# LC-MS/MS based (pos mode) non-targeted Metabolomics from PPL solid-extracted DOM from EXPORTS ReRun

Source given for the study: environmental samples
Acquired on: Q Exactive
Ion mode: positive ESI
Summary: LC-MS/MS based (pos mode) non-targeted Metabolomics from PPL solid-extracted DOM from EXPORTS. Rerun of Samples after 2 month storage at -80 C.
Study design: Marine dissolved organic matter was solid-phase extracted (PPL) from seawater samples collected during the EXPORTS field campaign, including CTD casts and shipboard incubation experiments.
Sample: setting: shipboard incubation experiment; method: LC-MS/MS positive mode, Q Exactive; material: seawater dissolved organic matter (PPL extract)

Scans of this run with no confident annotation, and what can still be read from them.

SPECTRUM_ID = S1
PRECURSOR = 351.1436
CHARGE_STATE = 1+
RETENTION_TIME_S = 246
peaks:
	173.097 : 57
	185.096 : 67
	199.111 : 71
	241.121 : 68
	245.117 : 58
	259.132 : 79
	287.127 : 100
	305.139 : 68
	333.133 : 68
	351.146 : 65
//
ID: Ion C18H23O7+, likely [M+H]+ of C18H22O7; structure open. Confidence 0.92.
Peaks:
173.097: C12H13O+
185.096: C13H13O+
245.117: C15H17O3+
305.139: C17H21O5+ loss of CH2O2
351.146: C18H23O7+ (precursor)
Possible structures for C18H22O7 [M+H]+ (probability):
CCc1oc(=O)cc2c1CC1OC(=O)C3(C)C(O)C(O)C(O)C2(C)C13: 6%
CC(C)c1oc(=O)cc2c1C(O)C1OC(=O)C3CC(O)C(O)C2(C)C31: 5%
CC1C(=O)OC2CC34C5CC(C(C)(C)C)C3C(=O)OC4(C(=O)O5)C21O: 5%
CC(C)C1OC(=O)C2=C1C(O)C1OC(=O)C3(C)C(O)C4OC4C2(C)C13: 4%
other: 80%

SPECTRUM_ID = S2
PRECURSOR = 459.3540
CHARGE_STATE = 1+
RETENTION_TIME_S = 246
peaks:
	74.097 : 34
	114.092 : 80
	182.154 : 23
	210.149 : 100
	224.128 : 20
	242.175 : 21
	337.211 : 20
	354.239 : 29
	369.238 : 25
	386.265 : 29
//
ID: Low-mass fragments fit 114.092 C6H12NO+, 74.097 C4H12N+. Formula candidates: C23H47N4O5+ (81% of fragment height). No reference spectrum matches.

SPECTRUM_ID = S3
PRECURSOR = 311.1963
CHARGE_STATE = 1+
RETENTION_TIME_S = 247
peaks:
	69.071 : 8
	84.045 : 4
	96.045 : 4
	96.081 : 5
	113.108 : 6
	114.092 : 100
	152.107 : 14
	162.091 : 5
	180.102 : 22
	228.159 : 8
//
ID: Ion C16H27N2O4+, likely [M+H]+ of C16H26N2O4; structure open. Confidence 0.83.
Peaks:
69.071: C5H9+
84.045: C4H6NO+
96.045: C5H6NO+
96.081: C6H10N+
113.108: C6H13N2+
114.092: C6H12NO+
152.107: C9H14NO+
162.091: C10H12NO+
180.102: C10H14NO2+
